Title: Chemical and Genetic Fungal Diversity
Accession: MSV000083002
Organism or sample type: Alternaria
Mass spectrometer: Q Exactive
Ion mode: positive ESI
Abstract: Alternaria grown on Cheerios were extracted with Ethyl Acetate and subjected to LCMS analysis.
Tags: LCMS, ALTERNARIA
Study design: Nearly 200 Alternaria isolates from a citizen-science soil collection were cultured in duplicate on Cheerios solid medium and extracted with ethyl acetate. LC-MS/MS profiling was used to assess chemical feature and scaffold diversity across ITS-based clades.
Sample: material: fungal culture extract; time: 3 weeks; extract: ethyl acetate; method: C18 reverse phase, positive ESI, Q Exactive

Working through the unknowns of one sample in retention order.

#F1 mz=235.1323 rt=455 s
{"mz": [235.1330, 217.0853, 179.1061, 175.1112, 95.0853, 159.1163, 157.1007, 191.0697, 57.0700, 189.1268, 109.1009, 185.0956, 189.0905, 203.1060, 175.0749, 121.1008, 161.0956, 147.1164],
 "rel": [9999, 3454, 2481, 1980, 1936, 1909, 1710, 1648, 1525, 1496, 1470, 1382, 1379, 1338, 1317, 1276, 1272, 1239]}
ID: C14H19O3+; most likely C14H18O3 as [M+H]+. No structure assigned. Likely class: Pyrans. Confidence 0.86.
Ranked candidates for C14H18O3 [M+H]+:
  0.28 Phomenin B, CC=C(C)C=C(C)c1cc(OC)c(C)c(=O)o1
  0.14 CC=C(C)C=C(C)c1oc(=O)cc(OC)c1C
  0.04 CCC=C(C)C=Cc1cc(OC)c(C)c(=O)o1
  0.54 none of these
Annotated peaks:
  57.0700 = C4H9+
  95.0853 = C7H11+
  109.1009 = C8H13+
  147.1164 = C11H15+ loss of C3H4O3
  157.1007 = C12H13+ loss of C2H6O3
  159.1163 = C12H15+ loss of C2H4O3
  161.0956 = C11H13O+ loss of C3H6O2
  175.0749 = C11H11O2+ loss of C3H8O
  175.1112 = C12H15O+ loss of C2H4O2
  179.1061 = C11H15O2+ loss of C3H4O
  185.0956 = C13H13O+ loss of CH6O2
  189.0905 = C12H13O2+ loss of C2H6O
  189.1268 = C13H17O+ loss of CH2O2
  191.0697 = C11H11O3+ loss of C3H8
  203.1060 = C13H15O2+ loss of CH4O
  235.1330 = C14H19O3+ (precursor)

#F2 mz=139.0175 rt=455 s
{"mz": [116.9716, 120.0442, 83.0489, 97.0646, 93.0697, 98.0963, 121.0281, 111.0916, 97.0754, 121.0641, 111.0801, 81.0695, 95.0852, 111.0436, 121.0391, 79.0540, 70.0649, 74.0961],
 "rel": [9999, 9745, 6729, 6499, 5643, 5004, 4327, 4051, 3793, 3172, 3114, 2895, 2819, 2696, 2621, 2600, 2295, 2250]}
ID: Unassigned.

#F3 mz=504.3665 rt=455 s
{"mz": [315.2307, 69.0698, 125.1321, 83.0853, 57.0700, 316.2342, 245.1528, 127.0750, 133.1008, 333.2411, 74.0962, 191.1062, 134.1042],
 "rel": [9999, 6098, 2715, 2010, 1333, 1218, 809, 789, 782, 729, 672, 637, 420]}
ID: C30H50NO5+; most likely C30H46O5 as [M+NH4]+. No structure assigned. Confidence 0.84.
Annotated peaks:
  57.0700 = C4H9+
  69.0698 = C5H9+
  83.0853 = C6H11+
  125.1321 = C9H17+
  127.0750 = C7H11O2+
  133.1008 = C10H13+
  191.1062 = C12H15O2+
  245.1528 = C16H21O2+
  315.2307 = C21H31O2+
  333.2411 = C21H33O3+

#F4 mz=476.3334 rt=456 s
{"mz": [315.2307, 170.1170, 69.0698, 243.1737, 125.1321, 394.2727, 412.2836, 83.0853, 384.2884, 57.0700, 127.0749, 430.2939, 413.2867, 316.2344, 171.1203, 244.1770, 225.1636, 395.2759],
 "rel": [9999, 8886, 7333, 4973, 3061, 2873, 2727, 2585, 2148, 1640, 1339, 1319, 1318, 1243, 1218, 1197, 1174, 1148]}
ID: Tentative composition C28H46NO5+. Confidence 0.54.
Annotated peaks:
  57.0700 = C4H9+
  69.0698 = C5H9+
  83.0853 = C6H11+
  125.1321 = C9H17+
  127.0749 = C7H11O2+
  170.1170 = C9H16NO2+
  225.1636 = C17H21+
  243.1737 = C17H23O+
  315.2307 = C21H31O2+
  384.2884 = C25H38NO2+ loss of C3H8O3
  394.2727 = C26H36NO2+ loss of C2H10O3
  412.2836 = C26H38NO3+ loss of C2H8O2
  430.2939 = C26H40NO4+ loss of C2H6O

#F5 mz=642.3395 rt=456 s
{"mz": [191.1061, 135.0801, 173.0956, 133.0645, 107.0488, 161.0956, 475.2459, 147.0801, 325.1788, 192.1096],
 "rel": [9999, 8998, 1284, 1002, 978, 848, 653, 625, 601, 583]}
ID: [M+NH4]+ of C39H44O7, probably CC(C)(c1ccc(OCC(O)COc2ccc(C(C)(C)c3ccc(OCC4CO4)cc3)cc2)cc1)c1ccc(OCC2CO2)cc1. Likely class: Benzene and substituted derivatives. Confidence 0.70.
Ranked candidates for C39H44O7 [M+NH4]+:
  0.70 CC(C)(c1ccc(OCC(O)COc2ccc(C(C)(C)c3ccc(OCC4CO4)cc3)cc2)cc1)c1ccc(OCC2CO2)cc1
  0.30 none of these
Annotated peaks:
  107.0488 = C7H7O+
  133.0645 = C9H9O+
  135.0801 = C9H11O+
  147.0801 = C10H11O+
  161.0956 = C11H13O+
  173.0956 = C12H13O+
  191.1061 = C12H15O2+ (*C(C)(C)c1ccc(OCC2CO2)cc1)
  325.1788 = C21H25O3+
  475.2459 = C30H35O5+

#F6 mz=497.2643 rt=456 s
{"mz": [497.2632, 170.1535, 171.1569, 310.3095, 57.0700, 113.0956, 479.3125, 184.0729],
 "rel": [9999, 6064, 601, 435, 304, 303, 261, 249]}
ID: Tentative composition C28H42KO5+. Another ion of the same compound would help confirm this.

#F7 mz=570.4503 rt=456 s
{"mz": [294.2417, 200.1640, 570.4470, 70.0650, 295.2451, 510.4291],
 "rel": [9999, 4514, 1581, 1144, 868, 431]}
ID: Formula candidates: C36H60NO4+ 0.90. Under C36H60NO4+: assigned ions: 510.4291 C34H56NO2+, 294.2417 C18H32NO2+, 200.1640 C11H22NO2+.

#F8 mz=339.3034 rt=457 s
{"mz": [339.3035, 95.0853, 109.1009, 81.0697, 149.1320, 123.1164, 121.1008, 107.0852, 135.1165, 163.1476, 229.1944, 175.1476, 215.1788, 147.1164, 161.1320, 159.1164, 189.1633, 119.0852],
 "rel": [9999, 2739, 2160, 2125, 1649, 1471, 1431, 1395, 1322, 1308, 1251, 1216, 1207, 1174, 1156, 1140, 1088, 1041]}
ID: Tentative composition C25H39+. Confidence 0.58.
Ranked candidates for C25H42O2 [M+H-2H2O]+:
  0.11 CC(=CCCC(C)C1CCC2(C)CC3(O)C(C)CCC3C(C)=CCC12)CO
  0.04 CC(=CCCC(C)C1(O)CCC(C)=CCC=C(C)CCC=C(C)CC1)CO
  0.85 none of these
Annotated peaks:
  81.0697 = C6H9+
  95.0853 = C7H11+
  107.0852 = C8H11+
  109.1009 = C8H13+
  119.0852 = C9H11+
  123.1164 = C9H15+
  135.1165 = C10H15+
  147.1164 = C11H15+
  149.1320 = C11H17+
  159.1164 = C12H15+
  161.1320 = C12H17+
  163.1476 = C12H19+
  175.1476 = C13H19+
  189.1633 = C14H21+
  215.1788 = C16H23+
  229.1944 = C17H25+
  339.3035 = C25H39+ (precursor)

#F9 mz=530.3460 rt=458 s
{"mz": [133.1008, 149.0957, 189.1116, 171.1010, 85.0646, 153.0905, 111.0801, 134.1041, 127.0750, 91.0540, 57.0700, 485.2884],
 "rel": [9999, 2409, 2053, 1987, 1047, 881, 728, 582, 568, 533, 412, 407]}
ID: C31H48NO6+; most likely C31H44O6 as [M+NH4]+. No structure assigned. Likely class: Benzene and substituted derivatives. Confidence 0.90.
Annotated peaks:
  57.0700 = C4H9+
  85.0646 = C5H9O+
  91.0540 = C7H7+
  111.0801 = C7H11O+
  127.0750 = C7H11O2+
  133.1008 = C10H13+
  149.0957 = C10H13O+
  153.0905 = C9H13O2+
  171.1010 = C9H15O3+
  189.1116 = C9H17O4+
  485.2884 = C29H41O6+ loss of C2H7N

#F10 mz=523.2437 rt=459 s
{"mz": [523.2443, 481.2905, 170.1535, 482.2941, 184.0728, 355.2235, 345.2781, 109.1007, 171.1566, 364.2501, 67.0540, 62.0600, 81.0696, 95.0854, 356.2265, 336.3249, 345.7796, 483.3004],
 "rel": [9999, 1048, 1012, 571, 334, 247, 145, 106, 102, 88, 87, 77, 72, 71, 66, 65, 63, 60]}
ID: Small ions: 170.1535 C10H20NO+, 109.1007 C8H13+, 95.0854 C7H11+, 81.0696 C6H9+, 67.0540 C5H7+, 62.0600 C2H8NO+.

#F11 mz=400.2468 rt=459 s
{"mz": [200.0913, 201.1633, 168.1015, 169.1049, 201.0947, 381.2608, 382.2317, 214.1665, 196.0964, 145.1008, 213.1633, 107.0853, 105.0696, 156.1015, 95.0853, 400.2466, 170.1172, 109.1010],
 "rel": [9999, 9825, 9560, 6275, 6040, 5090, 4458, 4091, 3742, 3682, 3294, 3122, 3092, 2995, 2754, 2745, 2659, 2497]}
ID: C24H34NO4+; most likely C24H33NO4 as [M+H]+. No structure assigned. This scan alone may not settle the call. Confidence 0.83.
Ranked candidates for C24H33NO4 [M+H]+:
  0.26 CC=CC=CC1C=CC2CC(C)CCC2C1(C)C(=O)C1C(=O)NC(C(C)O)C1=O
  0.18 CC=CC=CC1C=CC2CC(C)CCC2C1(C)C(O)=C1C(=O)C(CO)N(C)C1=O
  0.56 none of these
Annotated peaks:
  95.0853 = C7H11+
  105.0696 = C8H9+
  107.0853 = C8H11+
  109.1010 = C8H13+
  145.1008 = C11H13+
  156.1015 = C8H14NO2+
  168.1015 = C9H14NO2+
  170.1172 = C9H16NO2+
  196.0964 = C10H14NO3+
  200.0913 = C9H14NO4+
  201.1633 = C15H21+
  213.1633 = C16H21+
  400.2466 = C24H34NO4+ (precursor)

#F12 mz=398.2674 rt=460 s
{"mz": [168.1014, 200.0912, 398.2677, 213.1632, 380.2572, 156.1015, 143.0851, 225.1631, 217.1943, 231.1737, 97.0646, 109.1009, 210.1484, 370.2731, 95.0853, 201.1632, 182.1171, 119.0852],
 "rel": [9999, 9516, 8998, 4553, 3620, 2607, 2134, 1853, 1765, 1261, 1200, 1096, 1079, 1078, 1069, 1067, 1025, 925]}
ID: Tentative composition C25H36NO3+. Confidence 0.59.
Annotated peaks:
  95.0853 = C7H11+
  97.0646 = C6H9O+
  109.1009 = C8H13+
  119.0852 = C9H11+
  143.0851 = C11H11+
  156.1015 = C8H14NO2+
  168.1014 = C9H14NO2+
  182.1171 = C10H16NO2+
  201.1632 = C15H21+
  210.1484 = C12H20NO2+
  213.1632 = C16H21+
  217.1943 = C16H25+
  225.1631 = C17H21+
  231.1737 = C16H23O+
  370.2731 = C24H36NO2+ loss of CO
  380.2572 = C25H34NO2+ loss of H2O
  398.2677 = C25H36NO3+ (precursor)

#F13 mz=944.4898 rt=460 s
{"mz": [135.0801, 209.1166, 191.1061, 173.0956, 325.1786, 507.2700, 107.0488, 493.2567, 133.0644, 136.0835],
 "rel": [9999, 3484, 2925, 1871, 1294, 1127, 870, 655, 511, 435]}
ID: C57H70NO11+; most likely C57H66O11 as [M+NH4]+. No structure assigned. Confidence 0.85.
Ranked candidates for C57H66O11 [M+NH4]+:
  0.16 CC(C)(c1ccc(OCC(O)CO)cc1)c1ccc(OCC(O)COc2ccc(C(C)(C)c3ccc(OCC(O)COc4ccc(C(C)(C)c5ccc(OCC6CO6)cc5)cc4)cc3)cc2)cc1 (in silico)
  0.84 none of these
Annotated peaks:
  107.0488 = C7H7O+
  133.0644 = C9H9O+
  135.0801 = C9H11O+
  173.0956 = C12H13O+
  191.1061 = C12H15O2+
  209.1166 = C12H17O3+
  325.1786 = C21H25O3+
  493.2567 = C30H37O6+

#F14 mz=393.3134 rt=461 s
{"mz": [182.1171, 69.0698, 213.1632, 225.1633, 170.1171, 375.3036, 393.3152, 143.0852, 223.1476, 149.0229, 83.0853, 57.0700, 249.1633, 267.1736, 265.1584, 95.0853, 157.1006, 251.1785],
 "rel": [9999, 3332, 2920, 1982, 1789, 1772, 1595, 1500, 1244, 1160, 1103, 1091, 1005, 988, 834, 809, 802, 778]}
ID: Tentative composition C28H41O+. This scan alone may not settle the call. Confidence 0.81.
Ranked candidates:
  0.18 Ergosta-4,6,8(14),22-tetraen-3-one, CC(C)C(C)C=CC(C)C1CCC2=C3C=CC4=CC(=O)CCC4(C)C3CCC21C as [M+H]+
  0.11 Ergosterol peroxide, CC(C)C(C)C=CC(C)C1CCC2C1(C)CCC1C23C=CC2(CC(O)CCC12C)OO3 as [M+H-2H2O]+
  0.03 24-methylenecholesta-4,6,8(14)-trien-3-one, C=C(CCC(C)C1CCC2=C3C=CC4=CC(=O)CCC4(C)C3CCC21C)C(C)C as [M+H]+
  0.68 none of these
Annotated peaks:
  57.0700 = C4H9+
  69.0698 = C5H9+
  83.0853 = C6H11+
  95.0853 = C7H11+
  143.0852 = C11H11+
  157.1006 = C12H13+
  213.1632 = C16H21+
  223.1476 = C17H19+
  225.1633 = C17H21+
  249.1633 = C19H21+
  251.1785 = C19H23+
  265.1584 = C19H21O+
  267.1736 = C19H23O+
  375.3036 = C28H39+ loss of H2O
  393.3152 = C28H41O+ (precursor)

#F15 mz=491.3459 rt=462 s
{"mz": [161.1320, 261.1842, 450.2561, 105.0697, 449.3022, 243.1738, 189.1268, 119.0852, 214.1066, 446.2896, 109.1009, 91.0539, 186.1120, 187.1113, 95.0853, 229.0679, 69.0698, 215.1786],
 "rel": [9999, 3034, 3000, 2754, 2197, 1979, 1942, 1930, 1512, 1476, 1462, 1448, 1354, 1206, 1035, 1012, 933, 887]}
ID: Mass differences fit C2H7N to 446.2896. Small ions: 161.1320 C12H17+, 119.0852 C9H11+, 109.1009 C8H13+, 105.0697 C8H9+, 95.0853 C7H11+, 91.0539 C7H7+, 69.0698 C5H9+.

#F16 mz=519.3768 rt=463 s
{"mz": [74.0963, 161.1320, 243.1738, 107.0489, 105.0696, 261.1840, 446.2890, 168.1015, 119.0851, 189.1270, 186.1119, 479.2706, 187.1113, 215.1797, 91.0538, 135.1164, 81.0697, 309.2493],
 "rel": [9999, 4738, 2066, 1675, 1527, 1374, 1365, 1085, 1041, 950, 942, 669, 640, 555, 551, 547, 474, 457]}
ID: Formula candidates: C30H51N2O5+ 0.50. Under C30H51N2O5+: fragment formulas: 446.2890 C26H40NO5+, 261.1840 C17H25O2+, 243.1738 C17H23O+, 215.1797 C16H23+, 189.1270 C13H17O+, 187.1113 C13H15O+, 186.1119 C9H16NO3+, 168.1015 C9H14NO2+, 161.1320 C12H17+, 135.1164 C10H15+, 119.0851 C9H11+, 107.0489 C7H7O+, 105.0696 C8H9+, 91.0538 C7H7+, 81.0697 C6H9+, 74.0963 C4H12N+.

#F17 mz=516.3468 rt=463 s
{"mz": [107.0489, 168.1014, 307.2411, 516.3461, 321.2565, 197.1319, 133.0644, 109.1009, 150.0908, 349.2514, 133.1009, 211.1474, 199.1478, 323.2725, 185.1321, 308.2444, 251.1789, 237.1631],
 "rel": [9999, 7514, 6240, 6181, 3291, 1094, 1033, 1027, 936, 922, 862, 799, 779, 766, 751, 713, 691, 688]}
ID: Small ions: 150.0908 C9H12NO+, 133.1009 C10H13+, 109.1009 C8H13+, 107.0489 C7H7O+. Formula candidates: C34H46NO3+ 0.32.

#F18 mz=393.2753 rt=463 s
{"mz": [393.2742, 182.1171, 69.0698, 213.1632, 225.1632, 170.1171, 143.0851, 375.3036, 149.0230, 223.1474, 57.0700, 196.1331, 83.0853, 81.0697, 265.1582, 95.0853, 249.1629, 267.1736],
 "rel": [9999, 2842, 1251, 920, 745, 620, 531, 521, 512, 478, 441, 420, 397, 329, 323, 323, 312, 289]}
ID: Composition C25H38NaO2+; not identified further. Another ion of the same compound would help confirm this. Confidence 0.92.
Annotated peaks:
  57.0700 = C4H9+
  69.0698 = C5H9+
  81.0697 = C6H9+
  83.0853 = C6H11+
  95.0853 = C7H11+
  143.0851 = C11H11+
  213.1632 = C16H21+
  223.1474 = C17H19+
  225.1632 = C17H21+
  267.1736 = C19H23O+
  393.2742 = C25H38NaO2+ (precursor)

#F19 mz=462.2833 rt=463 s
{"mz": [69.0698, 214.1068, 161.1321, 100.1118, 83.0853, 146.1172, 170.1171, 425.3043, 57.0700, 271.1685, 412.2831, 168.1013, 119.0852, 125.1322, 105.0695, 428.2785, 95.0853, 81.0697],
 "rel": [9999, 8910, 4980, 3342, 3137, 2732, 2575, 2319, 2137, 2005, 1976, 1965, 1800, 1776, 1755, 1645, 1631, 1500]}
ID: C26H40NO6+; most likely C26H39NO6 as [M+H]+. No structure assigned. Confidence 0.89.
Annotated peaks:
  57.0700 = C4H9+
  69.0698 = C5H9+
  81.0697 = C6H9+
  83.0853 = C6H11+
  95.0853 = C7H11+
  100.1118 = C6H14N+
  105.0695 = C8H9+
  119.0852 = C9H11+
  125.1322 = C9H17+
  146.1172 = C7H16NO2+
  161.1321 = C12H17+
  168.1013 = C9H14NO2+
  170.1171 = C9H16NO2+
  214.1068 = C10H16NO4+
  271.1685 = C18H23O2+

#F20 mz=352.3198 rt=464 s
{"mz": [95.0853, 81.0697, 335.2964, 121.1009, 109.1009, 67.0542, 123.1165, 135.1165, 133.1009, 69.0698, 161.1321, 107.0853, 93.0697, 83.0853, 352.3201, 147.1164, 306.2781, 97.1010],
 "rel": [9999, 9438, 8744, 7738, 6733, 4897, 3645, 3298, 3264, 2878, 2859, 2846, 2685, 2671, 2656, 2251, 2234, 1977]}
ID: Tentative composition C22H42NO2+. Confidence 0.88.
Annotated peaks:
  67.0542 = C5H7+
  69.0698 = C5H9+
  81.0697 = C6H9+
  83.0853 = C6H11+
  93.0697 = C7H9+
  95.0853 = C7H11+
  97.1010 = C7H13+
  107.0853 = C8H11+
  109.1009 = C8H13+
  123.1165 = C9H15+
  133.1009 = C10H13+
  135.1165 = C10H15+
  147.1164 = C11H15+
  161.1321 = C12H17+
  306.2781 = C20H36NO+ loss of C2H6O
  352.3201 = C22H42NO2+ (precursor)

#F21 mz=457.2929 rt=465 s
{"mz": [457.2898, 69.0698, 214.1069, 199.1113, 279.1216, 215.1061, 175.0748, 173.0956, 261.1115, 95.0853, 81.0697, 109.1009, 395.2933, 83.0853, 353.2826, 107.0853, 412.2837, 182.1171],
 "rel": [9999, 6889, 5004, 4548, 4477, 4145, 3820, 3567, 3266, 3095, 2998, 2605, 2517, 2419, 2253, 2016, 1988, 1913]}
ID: Small ions: 109.1009 C8H13+, 107.0853 C8H11+, 95.0853 C7H11+, 83.0853 C6H11+, 81.0697 C6H9+, 69.0698 C5H9+.

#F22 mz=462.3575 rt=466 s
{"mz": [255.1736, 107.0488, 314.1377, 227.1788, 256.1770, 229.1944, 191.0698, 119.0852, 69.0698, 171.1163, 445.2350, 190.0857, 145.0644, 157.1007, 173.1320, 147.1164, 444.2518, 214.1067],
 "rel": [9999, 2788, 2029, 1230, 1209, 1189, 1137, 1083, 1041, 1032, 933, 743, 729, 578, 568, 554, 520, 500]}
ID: Tentative composition C28H48NO4+. This scan alone may not settle the call. Much of the strong signal is not assigned to this ion.

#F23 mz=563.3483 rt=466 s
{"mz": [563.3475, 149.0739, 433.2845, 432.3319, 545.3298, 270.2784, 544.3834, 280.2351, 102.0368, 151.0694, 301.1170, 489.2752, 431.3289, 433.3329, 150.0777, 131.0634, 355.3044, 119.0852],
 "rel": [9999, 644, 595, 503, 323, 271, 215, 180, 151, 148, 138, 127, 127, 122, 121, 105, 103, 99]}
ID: C29H52N2NaO5S+; most likely C29H52N2O5S as [M+Na]+. No structure assigned. Confidence 0.83.
Ranked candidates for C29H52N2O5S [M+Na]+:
  0.22 CCCCCC=CCC=CCCCCCCCC(=O)SCCNC(=O)CCNC(=O)C(O)C(C)(C)CO (in silico)
  0.78 none of these
Annotated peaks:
  102.0368 = C4H8NS+
  119.0852 = C9H11+
  131.0634 = C5H11N2S+
  149.0739 = C5H13N2OS+
  270.2784 = C17H36NO+
  431.3289 = C23H47N2O3S+
  433.2845 = C23H42N2NaO2S+
  489.2752 = C25H42N2NaO4S+ loss of C4H10O
  563.3475 = C29H52N2NaO5S+ (precursor)

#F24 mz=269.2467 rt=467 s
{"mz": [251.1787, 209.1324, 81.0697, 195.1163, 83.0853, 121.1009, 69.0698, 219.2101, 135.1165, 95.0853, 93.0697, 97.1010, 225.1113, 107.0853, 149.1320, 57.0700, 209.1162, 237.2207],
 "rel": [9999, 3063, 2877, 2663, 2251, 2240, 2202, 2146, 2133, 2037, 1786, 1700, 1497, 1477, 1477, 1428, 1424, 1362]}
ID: Tentative composition C17H33O2+.

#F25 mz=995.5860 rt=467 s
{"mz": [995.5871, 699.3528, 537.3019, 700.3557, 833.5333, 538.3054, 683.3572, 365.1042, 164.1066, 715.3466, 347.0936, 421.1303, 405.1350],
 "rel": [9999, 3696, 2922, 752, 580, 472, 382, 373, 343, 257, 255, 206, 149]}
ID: Mass differences fit C6H10O5 to 833.5333. Small ions: 164.1066 C10H14NO+.
